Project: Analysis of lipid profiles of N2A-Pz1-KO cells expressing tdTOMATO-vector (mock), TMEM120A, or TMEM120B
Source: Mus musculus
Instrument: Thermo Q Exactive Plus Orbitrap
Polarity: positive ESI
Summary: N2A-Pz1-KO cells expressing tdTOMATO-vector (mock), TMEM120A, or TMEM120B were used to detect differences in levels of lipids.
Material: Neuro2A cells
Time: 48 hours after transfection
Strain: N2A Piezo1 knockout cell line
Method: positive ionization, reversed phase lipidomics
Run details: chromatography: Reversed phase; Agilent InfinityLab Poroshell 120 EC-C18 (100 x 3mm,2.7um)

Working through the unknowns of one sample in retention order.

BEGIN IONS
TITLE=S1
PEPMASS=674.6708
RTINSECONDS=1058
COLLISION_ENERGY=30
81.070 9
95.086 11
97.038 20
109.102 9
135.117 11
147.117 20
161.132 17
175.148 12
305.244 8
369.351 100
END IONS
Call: Fragments with one fitting formula: 147.117 C11H15+, 135.117 C10H15+, 109.102 C8H13+, 95.086 C7H11+, 81.070 C6H9+.

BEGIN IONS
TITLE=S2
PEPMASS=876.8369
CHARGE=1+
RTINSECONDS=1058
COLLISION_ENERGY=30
69.071 33 C5H9+
71.086 85 C5H11+
83.086 42 C6H11+
85.102 70 C6H13+
95.086 35 C7H11+
97.102 33 C7H13+
549.520 31
563.540 92 C37H71O3+
577.542 100
603.556 48
END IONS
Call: Ion formula probably C56H110NO5+. The call may need more than this one scan. (p = 0.71)

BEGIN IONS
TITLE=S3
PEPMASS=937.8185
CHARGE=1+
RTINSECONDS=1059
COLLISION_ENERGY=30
67.055 3 C5H7+
71.086 2 C5H11+
74.097 3
95.086 3 C7H11+
109.101 2 C8H13+
627.539 2
633.582 3
653.550 3 C41H74NaO4+
655.570 3 C43H75O4+
937.818 100 C59H110NaO6+ precursor
END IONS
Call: Likely formula C59H110O6 ([M+Na]+, ion C59H110NaO6+). Class: Glycerolipids. (p = 0.88)

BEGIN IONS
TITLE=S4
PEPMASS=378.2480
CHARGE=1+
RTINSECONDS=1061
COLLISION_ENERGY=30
88.113 15
97.038 6
102.128 12
111.008 5 C5H3O3+
129.018 93 C5H5O4+
139.003 4
157.013 8 C6H5O5+
185.081 100 C9H13O4+
259.154 26
327.683 3
END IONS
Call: [M+NH4]+ of C18H32O7; probably Tributyl citrate, CCCCOC(=O)CC(O)(CC(=O)OCCCC)C(=O)OCCCC or a near isomer. Class: Carboxylic acids and derivatives. (p = 0.82).
Possible structures for C18H32O7 [M+NH4]+ (probability): Tributyl citrate, CCCCOC(=O)CC(O)(CC(=O)OCCCC)C(=O)OCCCC, p=0.40 | tris(2-methylpropyl) 2-hydroxypropane-1,2,3-tricarboxylate, CC(C)COC(=O)CC(O)(CC(=O)OCC(C)C)C(=O)OCC(C)C, p=0.04 | other, p=0.56

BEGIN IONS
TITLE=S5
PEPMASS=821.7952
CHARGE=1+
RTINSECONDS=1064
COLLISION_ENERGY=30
57.034 36 C3H5O+
57.071 93 C4H9+
71.086 100 C5H11+
83.086 10 C6H11+
85.102 71 C6H13+
537.523 35
551.503 13 C35H67O4+
565.554 89
579.534 13 C37H71O4+
593.586 12
END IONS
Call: Ion formula probably C53H105O5+.

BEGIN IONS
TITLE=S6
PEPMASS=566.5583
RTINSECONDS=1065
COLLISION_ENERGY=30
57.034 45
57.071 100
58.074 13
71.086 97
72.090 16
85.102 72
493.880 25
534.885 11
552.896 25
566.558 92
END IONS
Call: Fragments with one fitting formula: 85.102 C6H13+.

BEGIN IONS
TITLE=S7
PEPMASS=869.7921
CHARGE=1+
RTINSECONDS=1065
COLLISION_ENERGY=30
71.086 3 C5H11+
85.102 2 C6H13+
97.038 4
97.102 1 C7H13+
221.776 1
591.566 1
691.733 1 C47H95O2+
869.792 100 C55H106NaO5+ precursor
END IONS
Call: Ion formula probably C55H106NaO5+. This ion alone may not settle the call. (p = 0.86)

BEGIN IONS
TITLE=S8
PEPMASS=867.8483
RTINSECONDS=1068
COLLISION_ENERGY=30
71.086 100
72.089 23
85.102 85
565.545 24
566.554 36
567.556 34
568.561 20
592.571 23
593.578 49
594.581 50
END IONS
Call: Ion formula probably C54H111N2O5+. This ion alone may not settle the call.

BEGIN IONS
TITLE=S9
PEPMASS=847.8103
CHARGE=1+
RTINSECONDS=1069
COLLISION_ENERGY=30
69.070 19 C5H9+
71.086 100 C5H11+
83.086 15 C6H11+
85.102 77 C6H13+
97.102 16 C7H13+
537.525 22 C35H69O3+
563.539 28
565.554 48
591.570 63
605.551 16 C39H73O4+
END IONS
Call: Ion formula probably C55H107O5+.

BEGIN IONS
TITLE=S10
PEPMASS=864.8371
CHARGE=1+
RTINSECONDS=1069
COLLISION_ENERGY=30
69.071 17 C5H9+
71.086 100 C5H11+
83.086 16 C6H11+
85.102 71 C6H13+
97.102 18 C7H13+
537.524 34
563.538 40
565.554 70
591.571 100 C39H75O3+
605.551 22
END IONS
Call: Ion formula probably C55H110NO5+.

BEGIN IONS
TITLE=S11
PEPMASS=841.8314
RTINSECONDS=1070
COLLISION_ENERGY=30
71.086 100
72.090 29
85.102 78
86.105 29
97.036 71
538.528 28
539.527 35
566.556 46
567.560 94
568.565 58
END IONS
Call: Fragments with one fitting formula: 85.102 C6H13+, 71.086 C5H11+.

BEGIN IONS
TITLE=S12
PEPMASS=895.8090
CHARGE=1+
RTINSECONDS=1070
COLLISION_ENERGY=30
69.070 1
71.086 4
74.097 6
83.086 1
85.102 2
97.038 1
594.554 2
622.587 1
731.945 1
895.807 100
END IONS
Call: Composition C57H108NaO5+; not identified further. This ion alone may not settle the call.

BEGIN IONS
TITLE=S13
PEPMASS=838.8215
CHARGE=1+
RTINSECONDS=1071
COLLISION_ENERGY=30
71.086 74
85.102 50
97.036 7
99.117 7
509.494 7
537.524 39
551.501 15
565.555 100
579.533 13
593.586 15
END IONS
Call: Composition C53H108NO5+; not identified further.

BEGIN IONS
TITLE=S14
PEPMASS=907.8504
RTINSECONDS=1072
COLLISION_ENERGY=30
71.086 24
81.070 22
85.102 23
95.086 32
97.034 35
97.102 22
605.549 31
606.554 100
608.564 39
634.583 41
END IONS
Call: Composition C57H112NO6+; not identified further. The selected precursor is its M+1 isotope peak.

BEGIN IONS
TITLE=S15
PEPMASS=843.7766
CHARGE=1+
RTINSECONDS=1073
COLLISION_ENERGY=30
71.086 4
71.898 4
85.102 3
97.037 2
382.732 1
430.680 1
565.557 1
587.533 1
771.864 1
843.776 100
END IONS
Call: Ion formula probably C53H104NaO5+. This ion alone may not settle the call.

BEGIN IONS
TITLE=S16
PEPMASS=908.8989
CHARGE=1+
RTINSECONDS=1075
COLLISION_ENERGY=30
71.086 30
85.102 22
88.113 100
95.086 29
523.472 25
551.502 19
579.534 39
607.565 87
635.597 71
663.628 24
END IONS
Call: Fragments with one fitting formula: 95.086 C7H11+, 88.113 C5H14N+, 85.102 C6H13+, 71.086 C5H11+. The spectrum may be mixed.

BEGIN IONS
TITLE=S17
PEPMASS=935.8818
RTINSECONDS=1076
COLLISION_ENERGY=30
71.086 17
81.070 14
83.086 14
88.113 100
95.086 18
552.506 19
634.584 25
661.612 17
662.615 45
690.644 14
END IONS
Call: Composition C59H116NO6+; not identified further. Class: Glycerolipids. The selected precursor is its M+1 isotope peak. (p = 0.93) The spectrum may be mixed.

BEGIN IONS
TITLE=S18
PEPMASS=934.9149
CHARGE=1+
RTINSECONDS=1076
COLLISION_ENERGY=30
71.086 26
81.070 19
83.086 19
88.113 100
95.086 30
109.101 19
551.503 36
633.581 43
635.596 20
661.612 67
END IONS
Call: Fragments with one fitting formula: 109.101 C8H13+, 95.086 C7H11+, 88.113 C5H14N+, 83.086 C6H11+, 81.070 C6H9+. The spectrum may be mixed.

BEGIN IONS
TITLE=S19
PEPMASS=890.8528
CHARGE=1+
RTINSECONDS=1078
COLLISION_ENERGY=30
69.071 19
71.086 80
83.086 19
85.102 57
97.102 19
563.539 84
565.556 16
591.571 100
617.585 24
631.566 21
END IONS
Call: Composition C57H112NO5+; not identified further.

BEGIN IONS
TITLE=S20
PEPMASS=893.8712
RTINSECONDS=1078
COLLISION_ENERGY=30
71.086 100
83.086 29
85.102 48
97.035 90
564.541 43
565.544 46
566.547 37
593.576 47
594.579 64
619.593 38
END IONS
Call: Fragments with one fitting formula: 85.102 C6H13+, 83.086 C6H11+.

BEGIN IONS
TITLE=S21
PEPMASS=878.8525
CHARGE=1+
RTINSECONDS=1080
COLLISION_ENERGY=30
71.086 100 C5H11+
83.086 30 C6H11+
85.102 86 C6H13+
95.086 25 C7H11+
551.535 26
565.561 38
577.538 29
579.574 35
605.589 68 C40H77O3+
619.567 25
END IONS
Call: Ion formula probably C56H112NO5+.

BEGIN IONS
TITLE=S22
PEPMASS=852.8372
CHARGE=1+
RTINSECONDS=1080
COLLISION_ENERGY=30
71.086 100 C5H11+
83.086 10 C6H11+
85.102 78 C6H13+
95.086 17 C7H11+
97.038 15
97.102 11 C7H13+
537.523 26
551.531 46
565.549 21
579.559 60
END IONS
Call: Ion formula probably C54H110NO5+. Class: Glycerolipids. (p = 0.76)

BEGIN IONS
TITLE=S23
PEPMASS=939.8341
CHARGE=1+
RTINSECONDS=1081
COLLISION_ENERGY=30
69.071 2 C5H9+
71.086 3 C5H11+
81.071 3 C6H9+
85.102 2 C6H13+
95.086 2 C7H11+
97.038 2
605.544 2
655.565 3 C41H76NaO4+
683.596 2 C43H80NaO4+
939.834 100 C59H112NaO6+ precursor
END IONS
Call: Ion formula probably C59H112NaO6+.

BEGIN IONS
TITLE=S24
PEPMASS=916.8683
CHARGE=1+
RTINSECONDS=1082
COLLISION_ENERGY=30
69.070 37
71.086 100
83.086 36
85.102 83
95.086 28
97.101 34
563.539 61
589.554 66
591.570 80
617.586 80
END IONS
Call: Likely formula C59H110O5 ([M+NH4]+, ion C59H114NO5+).

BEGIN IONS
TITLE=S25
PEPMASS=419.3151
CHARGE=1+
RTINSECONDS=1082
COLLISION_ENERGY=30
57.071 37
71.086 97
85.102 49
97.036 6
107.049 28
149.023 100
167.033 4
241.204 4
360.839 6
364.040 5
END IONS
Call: Fragments with one fitting formula: 107.049 C7H7O+, 85.102 C6H13+, 71.086 C5H11+.

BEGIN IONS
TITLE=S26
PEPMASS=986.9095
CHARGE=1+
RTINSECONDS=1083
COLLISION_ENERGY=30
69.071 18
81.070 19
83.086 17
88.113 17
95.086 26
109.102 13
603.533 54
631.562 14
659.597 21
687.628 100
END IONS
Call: Composition C63H120NO6+; not identified further.

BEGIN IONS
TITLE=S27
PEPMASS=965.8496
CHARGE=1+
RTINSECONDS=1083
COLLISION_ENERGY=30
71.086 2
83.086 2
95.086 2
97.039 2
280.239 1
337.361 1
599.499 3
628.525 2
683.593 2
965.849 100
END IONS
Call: Composition C61H114NaO6+; not identified further. This ion alone may not settle the call.

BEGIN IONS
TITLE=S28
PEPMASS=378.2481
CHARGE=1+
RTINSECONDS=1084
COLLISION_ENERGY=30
57.071 4
88.113 10
97.038 20
102.128 8
124.936 3
129.018 86 C5H5O4+
157.013 10 C6H5O5+
185.081 100 C9H13O4+
185.107 3
259.154 21 C13H23O5+
END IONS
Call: [M+NH4]+ of C18H32O7; probably Tributyl citrate, CCCCOC(=O)CC(O)(CC(=O)OCCCC)C(=O)OCCCC or a near isomer. Class: Carboxylic acids and derivatives. (p = 0.82).
Possible structures for C18H32O7 [M+NH4]+ (probability): Tributyl citrate, CCCCOC(=O)CC(O)(CC(=O)OCCCC)C(=O)OCCCC, p=0.40 | tris(2-methylpropyl) 2-hydroxypropane-1,2,3-tricarboxylate, CC(C)COC(=O)CC(O)(CC(=O)OCC(C)C)C(=O)OCC(C)C, p=0.04 | other, p=0.56

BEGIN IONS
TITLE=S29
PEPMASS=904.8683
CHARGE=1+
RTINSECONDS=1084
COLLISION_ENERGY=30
71.086 100 C5H11+
71.927 81
83.086 35 C6H11+
85.102 47 C6H13+
97.035 28
97.102 27 C7H13+
109.101 27 C8H13+
577.557 59 C38H73O3+
591.566 43
605.585 69
END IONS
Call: Likely formula C58H110O5 ([M+NH4]+, ion C58H114NO5+). (p = 0.89)

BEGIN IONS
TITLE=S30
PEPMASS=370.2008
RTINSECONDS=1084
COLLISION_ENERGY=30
81.070 54 C6H9+
95.086 51 C7H11+
109.101 100 C8H13+
135.117 45 C10H15+
136.120 24
147.117 54 C11H15+
148.120 37
149.132 24 C11H17+
161.132 64 C12H17+
162.136 51
END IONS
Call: Likely formula C22H24O4 ([M+NH4]+, ion C22H28NO4+). Class: Benzene and substituted derivatives. A better scan would help confirm this. (p = 0.92) The spectrum may be mixed.
Possible structures for C22H24O4 [M+NH4]+ (probability): [4-(benzoyloxymethyl)cyclohexyl]methyl benzoate, O=C(OCC1CCC(COC(=O)c2ccccc2)CC1)c1ccccc1, p=0.27 | O=C(OCC1CCCCC1COC(=O)c1ccccc1)c1ccccc1 (in silico), p=0.04 | other, p=0.69

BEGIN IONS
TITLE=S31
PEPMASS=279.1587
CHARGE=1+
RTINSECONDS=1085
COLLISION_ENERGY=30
57.071 25 C4H9+
149.023 100 C8H5O3+
167.034 3
END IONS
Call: Likely formula C16H22O4 ([M+H]+, ion C16H23O4+). Class: Benzene and substituted derivatives. (p = 1.00).
Possible structures for C16H22O4 [M+H]+ (probability): Dibutyl phthalate, CCCCOC(=O)c1ccccc1C(=O)OCCCC, p=0.30 | Diisobutyl phthalate, CC(C)COC(=O)c1ccccc1C(=O)OCC(C)C, p=0.11 | other, p=0.59

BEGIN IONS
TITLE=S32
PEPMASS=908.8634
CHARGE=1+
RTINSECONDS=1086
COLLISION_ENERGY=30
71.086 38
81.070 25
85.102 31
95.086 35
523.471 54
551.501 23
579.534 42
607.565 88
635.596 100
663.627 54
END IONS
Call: Composition C57H114NO6+; not identified further.

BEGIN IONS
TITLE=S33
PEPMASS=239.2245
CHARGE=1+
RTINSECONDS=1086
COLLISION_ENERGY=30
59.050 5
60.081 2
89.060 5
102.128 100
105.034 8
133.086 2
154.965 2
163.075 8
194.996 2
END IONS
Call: Fragments with one fitting formula: 102.128 C6H16N+.

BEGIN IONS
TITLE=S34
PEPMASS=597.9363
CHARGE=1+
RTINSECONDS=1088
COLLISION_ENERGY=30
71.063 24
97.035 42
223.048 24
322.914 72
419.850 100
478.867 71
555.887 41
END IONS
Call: Reads as inorganic or metal-containing ion. (p = 0.80)
